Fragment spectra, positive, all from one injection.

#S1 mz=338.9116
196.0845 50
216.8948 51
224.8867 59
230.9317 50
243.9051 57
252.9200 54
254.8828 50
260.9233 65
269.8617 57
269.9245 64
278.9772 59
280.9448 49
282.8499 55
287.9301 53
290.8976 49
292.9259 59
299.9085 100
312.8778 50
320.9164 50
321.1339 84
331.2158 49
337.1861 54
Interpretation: Reads as inorganic or metal-containing ion. Retention 3.4 min.

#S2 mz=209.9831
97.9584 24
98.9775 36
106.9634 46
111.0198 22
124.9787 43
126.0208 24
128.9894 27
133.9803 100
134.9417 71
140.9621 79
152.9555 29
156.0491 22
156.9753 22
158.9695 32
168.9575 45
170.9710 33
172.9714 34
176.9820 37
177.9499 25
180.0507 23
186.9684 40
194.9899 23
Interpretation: Reads as inorganic or metal-containing ion. Retention 3.5 min.

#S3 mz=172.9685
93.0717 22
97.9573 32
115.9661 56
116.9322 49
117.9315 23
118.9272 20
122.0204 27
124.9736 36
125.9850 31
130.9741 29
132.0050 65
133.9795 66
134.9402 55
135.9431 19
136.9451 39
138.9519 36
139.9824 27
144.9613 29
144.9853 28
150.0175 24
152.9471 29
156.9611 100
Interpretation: Reads as inorganic or metal-containing ion. Retention 3.5 min.

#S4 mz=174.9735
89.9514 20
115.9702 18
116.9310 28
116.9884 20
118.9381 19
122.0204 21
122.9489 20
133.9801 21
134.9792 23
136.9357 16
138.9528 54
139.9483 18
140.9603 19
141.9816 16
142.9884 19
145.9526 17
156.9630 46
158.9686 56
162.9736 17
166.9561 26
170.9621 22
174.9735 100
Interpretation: Reads as inorganic or metal-containing ion. Retention 3.5 min.

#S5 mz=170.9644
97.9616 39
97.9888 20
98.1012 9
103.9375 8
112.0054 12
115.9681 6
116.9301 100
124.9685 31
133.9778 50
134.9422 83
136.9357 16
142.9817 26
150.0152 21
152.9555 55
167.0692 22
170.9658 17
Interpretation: Reads as inorganic or metal-containing ion. Retention 3.5 min.

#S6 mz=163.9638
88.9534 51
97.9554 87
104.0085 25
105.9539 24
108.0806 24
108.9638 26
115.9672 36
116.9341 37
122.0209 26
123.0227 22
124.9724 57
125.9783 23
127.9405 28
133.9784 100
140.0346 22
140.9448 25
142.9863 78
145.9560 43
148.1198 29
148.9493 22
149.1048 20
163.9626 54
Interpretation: Reads as inorganic or metal-containing ion. Retention 3.5 min.

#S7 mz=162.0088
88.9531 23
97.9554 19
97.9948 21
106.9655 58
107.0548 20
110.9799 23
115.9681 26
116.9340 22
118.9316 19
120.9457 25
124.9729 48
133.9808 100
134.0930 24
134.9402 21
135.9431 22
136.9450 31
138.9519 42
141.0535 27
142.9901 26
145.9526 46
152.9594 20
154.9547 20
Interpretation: Reads as inorganic or metal-containing ion. Retention 3.5 min.

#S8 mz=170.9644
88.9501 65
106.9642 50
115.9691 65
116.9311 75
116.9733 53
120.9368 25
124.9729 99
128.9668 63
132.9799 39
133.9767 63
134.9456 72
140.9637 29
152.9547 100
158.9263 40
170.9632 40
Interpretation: Reads as inorganic or metal-containing ion. Retention 3.5 min.

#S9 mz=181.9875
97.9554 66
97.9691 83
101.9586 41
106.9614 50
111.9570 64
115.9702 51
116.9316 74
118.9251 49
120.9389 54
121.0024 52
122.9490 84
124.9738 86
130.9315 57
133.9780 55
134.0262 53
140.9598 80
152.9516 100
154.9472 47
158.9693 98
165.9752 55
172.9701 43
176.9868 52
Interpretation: Reads as inorganic or metal-containing ion. Retention 3.6 min.

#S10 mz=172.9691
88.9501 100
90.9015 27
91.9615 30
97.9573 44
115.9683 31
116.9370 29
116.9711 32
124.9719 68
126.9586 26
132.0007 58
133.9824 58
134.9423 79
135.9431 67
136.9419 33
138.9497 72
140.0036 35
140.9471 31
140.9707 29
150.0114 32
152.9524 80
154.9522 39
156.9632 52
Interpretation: Reads as inorganic or metal-containing ion. Retention 3.6 min.

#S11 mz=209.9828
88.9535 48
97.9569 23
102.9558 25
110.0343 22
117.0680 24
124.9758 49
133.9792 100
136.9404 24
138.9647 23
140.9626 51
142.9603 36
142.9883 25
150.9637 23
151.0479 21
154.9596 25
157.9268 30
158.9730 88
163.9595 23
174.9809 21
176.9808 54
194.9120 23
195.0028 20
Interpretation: Reads as inorganic or metal-containing ion. Retention 3.6 min.

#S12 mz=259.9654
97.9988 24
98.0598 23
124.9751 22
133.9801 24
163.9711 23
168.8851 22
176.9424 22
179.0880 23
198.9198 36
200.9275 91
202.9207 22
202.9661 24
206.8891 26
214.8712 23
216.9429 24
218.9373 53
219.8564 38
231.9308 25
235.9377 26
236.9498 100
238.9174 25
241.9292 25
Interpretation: Reads as inorganic or metal-containing ion. Retention 3.6 min.

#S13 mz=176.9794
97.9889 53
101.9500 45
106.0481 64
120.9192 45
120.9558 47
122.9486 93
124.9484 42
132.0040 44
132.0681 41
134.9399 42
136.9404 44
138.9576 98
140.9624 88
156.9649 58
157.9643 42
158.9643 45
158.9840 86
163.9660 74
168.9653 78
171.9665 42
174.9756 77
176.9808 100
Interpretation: Reads as inorganic or metal-containing ion. Retention 3.6 min.

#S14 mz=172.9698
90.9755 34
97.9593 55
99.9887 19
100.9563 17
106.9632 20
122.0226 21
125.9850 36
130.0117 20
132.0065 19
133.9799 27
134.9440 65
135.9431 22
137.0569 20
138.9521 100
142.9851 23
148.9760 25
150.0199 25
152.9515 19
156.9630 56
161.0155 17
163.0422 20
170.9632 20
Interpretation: Reads as inorganic or metal-containing ion. Retention 3.7 min.

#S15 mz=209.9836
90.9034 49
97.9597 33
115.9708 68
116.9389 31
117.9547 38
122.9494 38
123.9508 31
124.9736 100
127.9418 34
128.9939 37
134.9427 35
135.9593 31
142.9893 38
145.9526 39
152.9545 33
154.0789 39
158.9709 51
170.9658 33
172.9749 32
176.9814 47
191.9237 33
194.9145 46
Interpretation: Reads as inorganic or metal-containing ion. Retention 3.7 min.

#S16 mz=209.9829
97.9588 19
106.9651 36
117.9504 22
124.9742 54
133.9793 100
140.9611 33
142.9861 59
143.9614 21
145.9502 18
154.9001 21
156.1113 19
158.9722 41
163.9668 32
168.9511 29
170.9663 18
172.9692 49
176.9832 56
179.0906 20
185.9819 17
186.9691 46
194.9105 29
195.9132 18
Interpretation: Reads as inorganic or metal-containing ion. Retention 3.7 min.

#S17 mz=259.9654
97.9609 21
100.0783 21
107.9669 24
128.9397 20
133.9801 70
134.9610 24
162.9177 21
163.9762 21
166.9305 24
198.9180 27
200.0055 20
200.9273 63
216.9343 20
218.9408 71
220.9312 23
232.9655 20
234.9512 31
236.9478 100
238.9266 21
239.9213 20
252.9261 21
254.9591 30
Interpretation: Reads as inorganic or metal-containing ion. Retention 3.7 min.

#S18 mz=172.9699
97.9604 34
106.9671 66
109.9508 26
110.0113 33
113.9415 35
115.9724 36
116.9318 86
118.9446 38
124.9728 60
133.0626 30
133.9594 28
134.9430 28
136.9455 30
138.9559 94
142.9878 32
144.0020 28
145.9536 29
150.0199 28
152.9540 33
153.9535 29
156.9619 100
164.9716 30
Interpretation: Reads as inorganic or metal-containing ion. Retention 3.8 min.

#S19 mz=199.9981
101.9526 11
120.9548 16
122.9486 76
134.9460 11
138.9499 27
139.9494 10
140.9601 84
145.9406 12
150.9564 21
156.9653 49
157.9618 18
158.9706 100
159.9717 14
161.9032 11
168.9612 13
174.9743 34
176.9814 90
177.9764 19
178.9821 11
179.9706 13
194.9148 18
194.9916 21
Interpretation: Reads as inorganic or metal-containing ion. Retention 4.3 min.

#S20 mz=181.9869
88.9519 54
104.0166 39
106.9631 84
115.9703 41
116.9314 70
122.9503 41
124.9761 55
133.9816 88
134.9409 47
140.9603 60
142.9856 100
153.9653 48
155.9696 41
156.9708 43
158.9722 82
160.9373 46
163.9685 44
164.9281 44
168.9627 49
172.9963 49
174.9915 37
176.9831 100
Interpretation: Reads as inorganic or metal-containing ion. Retention 4.4 min.

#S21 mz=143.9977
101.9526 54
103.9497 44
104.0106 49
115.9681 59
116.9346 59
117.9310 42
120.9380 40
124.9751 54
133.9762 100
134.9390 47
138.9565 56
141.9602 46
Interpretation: Reads as inorganic or metal-containing ion. This scan alone may not settle the call. Retention 4.4 min.

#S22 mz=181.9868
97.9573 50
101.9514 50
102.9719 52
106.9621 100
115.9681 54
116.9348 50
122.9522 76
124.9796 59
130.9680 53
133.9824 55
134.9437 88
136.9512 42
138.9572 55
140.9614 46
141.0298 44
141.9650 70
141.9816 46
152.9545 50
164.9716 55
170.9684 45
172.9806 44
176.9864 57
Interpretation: Reads as inorganic or metal-containing ion. Retention 4.4 min.

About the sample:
Organism: Homo sapiens
MS platform: maXis
Preparation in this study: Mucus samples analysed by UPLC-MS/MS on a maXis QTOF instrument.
Run details: material: sinus mucus
Data set: CF sinusitis samples
